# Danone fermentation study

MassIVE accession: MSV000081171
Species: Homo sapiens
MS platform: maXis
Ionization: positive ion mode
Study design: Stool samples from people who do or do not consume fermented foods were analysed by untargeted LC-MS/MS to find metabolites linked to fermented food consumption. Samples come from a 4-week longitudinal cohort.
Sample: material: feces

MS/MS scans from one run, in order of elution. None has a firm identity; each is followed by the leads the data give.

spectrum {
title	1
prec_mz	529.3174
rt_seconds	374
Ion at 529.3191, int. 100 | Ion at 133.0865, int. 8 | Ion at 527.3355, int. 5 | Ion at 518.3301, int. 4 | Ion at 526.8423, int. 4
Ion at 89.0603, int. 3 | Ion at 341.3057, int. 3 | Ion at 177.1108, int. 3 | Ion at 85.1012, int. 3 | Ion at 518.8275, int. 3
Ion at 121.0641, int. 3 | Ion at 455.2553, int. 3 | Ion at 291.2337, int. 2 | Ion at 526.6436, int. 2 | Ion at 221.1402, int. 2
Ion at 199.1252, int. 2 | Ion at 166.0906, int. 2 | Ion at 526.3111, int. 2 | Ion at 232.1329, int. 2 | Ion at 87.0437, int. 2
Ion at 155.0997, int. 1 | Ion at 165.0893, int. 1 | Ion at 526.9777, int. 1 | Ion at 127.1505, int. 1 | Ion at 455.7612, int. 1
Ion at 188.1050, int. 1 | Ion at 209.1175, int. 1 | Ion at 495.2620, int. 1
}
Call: Small ions: 133.0865 C6H13O3+, 89.0603 C4H9O2+, 87.0437 C4H7O2+, 85.1012 C6H13+.

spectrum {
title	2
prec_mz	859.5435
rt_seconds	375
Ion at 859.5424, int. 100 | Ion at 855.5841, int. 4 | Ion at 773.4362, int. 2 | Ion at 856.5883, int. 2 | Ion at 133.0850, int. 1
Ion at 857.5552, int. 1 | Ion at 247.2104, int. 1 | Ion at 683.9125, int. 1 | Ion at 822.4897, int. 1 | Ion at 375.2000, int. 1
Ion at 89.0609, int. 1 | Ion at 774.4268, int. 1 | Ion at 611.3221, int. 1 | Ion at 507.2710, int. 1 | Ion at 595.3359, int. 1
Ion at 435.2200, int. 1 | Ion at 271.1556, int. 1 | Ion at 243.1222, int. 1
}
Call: Best ion formula, uncertain: C43H80NaO15+. This ion alone may not settle the call.

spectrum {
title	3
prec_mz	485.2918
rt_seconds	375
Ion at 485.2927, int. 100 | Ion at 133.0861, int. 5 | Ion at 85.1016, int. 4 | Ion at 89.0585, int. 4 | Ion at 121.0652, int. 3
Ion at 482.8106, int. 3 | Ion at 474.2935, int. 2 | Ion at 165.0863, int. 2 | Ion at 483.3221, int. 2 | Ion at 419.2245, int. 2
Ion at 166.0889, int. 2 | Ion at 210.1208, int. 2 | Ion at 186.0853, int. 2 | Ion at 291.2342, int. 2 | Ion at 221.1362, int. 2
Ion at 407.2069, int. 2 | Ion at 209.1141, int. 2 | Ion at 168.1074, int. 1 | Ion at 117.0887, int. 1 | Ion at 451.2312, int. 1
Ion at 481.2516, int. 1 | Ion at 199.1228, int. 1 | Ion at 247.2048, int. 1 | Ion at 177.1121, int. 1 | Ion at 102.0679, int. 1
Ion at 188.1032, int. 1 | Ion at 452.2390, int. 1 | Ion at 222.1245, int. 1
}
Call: Small ions: 133.0861 C6H13O3+, 121.0652 C8H9O+, 85.1016 C6H13+.

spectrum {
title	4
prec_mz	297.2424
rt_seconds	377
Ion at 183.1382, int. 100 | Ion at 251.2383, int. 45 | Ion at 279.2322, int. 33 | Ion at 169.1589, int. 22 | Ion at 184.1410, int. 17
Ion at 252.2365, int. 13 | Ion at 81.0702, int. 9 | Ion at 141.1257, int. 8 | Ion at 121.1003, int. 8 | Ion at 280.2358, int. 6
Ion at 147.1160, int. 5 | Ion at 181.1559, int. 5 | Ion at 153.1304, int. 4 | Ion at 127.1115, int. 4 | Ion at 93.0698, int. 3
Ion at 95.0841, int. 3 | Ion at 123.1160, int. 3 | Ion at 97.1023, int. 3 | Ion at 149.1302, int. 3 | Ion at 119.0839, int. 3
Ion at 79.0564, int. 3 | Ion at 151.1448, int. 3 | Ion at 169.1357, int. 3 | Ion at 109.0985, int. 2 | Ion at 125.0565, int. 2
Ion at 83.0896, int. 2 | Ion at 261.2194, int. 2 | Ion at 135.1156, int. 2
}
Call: Ion C18H33O3+, likely [M+H]+ of C18H32O3; structure open.
Peak formulas, by exact mass: 81.0702 C6H9+; 121.1003 C9H13+; 147.1160 C11H15+; 169.1589 C11H21O+; 183.1382 C11H19O2+; 279.2322 C18H31O2+ loss of H2O

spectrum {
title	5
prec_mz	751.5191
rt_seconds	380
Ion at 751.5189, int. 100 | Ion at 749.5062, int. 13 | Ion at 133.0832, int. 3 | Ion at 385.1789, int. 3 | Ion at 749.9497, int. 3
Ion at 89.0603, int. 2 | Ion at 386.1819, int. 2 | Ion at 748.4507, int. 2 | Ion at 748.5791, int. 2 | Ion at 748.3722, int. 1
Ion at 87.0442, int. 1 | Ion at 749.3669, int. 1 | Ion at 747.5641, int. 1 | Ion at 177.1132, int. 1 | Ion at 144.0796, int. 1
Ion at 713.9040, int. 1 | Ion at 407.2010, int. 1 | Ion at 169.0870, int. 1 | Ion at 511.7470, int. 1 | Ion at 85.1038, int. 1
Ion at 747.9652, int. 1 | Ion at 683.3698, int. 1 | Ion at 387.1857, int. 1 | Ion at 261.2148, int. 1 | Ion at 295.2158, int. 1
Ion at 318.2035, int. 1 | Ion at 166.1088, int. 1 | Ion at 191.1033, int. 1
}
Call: Best ion formula, uncertain: C37H76NaO13+. This ion alone may not settle the call.

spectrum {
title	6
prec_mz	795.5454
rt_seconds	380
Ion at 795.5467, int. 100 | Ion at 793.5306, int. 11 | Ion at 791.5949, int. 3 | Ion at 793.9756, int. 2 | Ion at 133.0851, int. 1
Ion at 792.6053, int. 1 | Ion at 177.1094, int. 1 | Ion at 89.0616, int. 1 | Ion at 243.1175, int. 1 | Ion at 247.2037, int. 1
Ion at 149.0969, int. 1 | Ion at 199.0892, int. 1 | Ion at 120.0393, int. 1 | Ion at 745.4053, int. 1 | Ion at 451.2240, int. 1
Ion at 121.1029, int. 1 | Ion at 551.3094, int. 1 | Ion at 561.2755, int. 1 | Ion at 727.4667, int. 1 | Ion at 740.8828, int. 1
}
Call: Best ion formula, uncertain: C39H80NaO14+. This ion alone may not settle the call.

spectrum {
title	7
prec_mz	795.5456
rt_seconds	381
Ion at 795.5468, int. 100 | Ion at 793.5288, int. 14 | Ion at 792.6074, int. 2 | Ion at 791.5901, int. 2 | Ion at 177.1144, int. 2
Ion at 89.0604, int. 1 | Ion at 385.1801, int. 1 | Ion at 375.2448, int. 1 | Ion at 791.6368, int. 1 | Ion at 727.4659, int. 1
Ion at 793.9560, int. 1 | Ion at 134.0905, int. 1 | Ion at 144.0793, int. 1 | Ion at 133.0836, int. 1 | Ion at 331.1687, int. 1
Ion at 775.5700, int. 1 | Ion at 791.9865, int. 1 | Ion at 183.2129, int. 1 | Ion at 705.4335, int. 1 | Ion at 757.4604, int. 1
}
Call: Best ion formula, uncertain: C39H80NaO14+. This ion alone may not settle the call.

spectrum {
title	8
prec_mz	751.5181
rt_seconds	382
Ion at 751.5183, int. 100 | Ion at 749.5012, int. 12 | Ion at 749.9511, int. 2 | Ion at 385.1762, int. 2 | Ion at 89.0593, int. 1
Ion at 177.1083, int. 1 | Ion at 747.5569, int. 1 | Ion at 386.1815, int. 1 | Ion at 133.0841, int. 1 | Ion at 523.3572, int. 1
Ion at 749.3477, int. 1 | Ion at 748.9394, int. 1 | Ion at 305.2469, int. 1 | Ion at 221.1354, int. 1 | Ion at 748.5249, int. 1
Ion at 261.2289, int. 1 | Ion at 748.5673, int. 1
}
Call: Best ion formula, uncertain: C37H76NaO13+. This ion alone may not settle the call.

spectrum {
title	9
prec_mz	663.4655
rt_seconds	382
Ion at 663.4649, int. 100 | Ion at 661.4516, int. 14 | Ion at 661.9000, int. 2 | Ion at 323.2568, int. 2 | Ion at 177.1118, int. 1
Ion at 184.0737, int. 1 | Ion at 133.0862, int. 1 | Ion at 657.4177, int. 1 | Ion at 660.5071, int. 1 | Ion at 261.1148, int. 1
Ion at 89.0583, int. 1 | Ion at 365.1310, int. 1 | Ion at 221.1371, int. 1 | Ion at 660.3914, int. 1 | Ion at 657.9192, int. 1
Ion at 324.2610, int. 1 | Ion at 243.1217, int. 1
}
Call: Best ion formula, uncertain: C33H68NaO11+. This ion alone may not settle the call.

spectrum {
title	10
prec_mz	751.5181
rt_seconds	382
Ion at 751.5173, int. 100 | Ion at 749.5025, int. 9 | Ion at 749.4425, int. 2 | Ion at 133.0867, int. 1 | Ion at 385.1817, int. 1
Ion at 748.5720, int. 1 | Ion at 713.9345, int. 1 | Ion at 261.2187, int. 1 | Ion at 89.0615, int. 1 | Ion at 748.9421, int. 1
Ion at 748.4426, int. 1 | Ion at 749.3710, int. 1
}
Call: Best ion formula, uncertain: C37H76NaO13+. This ion alone may not settle the call.

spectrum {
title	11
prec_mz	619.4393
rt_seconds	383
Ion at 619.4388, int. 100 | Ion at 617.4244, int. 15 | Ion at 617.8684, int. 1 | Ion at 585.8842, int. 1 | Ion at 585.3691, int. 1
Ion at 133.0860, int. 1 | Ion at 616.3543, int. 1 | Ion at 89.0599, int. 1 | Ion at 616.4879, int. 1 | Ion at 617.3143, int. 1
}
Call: Best ion formula, uncertain: C31H64NaO10+. This ion alone may not settle the call.

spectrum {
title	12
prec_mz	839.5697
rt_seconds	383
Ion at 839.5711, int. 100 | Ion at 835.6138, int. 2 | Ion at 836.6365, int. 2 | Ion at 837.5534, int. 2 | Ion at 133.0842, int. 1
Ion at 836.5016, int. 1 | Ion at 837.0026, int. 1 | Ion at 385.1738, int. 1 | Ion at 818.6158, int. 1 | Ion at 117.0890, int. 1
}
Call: Best ion formula, uncertain: C41H84NaO15+. This ion alone may not settle the call.

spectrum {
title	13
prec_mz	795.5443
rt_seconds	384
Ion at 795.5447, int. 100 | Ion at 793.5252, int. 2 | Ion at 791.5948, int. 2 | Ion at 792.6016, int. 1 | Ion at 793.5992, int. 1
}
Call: Best ion formula, uncertain: C39H80NaO14+. This ion alone may not settle the call.

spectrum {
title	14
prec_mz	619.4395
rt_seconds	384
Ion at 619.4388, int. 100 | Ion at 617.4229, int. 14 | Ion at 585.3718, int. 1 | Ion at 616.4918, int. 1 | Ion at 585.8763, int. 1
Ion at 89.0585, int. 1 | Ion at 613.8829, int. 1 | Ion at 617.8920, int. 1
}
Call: Best ion formula, uncertain: C31H64NaO10+. This ion alone may not settle the call.

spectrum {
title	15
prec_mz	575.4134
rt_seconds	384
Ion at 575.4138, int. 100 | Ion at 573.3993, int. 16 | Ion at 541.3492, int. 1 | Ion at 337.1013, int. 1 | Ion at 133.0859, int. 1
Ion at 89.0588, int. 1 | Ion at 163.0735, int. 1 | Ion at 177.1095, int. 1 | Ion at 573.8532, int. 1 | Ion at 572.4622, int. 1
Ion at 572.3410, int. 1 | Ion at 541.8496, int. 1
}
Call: Best ion formula, uncertain: C29H60NaO9+. This ion alone may not settle the call.

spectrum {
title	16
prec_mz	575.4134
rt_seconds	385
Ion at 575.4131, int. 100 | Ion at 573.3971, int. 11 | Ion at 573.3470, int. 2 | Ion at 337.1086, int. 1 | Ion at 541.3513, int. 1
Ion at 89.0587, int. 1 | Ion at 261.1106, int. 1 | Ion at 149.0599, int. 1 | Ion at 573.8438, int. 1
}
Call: Best ion formula, uncertain: C29H60NaO9+. This ion alone may not settle the call.

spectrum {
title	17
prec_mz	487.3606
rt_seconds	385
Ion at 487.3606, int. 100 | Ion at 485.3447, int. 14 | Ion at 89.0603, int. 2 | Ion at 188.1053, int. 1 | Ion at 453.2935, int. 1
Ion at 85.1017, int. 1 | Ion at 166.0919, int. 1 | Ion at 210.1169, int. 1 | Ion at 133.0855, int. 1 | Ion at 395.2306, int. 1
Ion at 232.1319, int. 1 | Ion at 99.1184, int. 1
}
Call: Best ion formula, uncertain: C25H52NaO7+. This ion alone may not settle the call.

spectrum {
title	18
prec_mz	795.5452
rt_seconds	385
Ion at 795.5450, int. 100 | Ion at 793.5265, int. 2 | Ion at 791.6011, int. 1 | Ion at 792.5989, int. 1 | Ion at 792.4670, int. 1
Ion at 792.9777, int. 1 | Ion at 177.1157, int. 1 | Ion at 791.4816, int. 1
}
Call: Best ion formula, uncertain: C39H80NaO14+. This ion alone may not settle the call.

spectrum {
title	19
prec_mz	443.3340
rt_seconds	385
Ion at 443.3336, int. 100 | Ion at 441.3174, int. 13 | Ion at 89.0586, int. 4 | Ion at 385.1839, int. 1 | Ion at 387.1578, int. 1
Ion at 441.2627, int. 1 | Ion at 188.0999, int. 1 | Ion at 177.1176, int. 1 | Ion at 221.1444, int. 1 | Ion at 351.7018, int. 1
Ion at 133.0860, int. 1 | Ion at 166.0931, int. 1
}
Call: Best ion formula, uncertain: C23H48NaO6+. This ion alone may not settle the call.
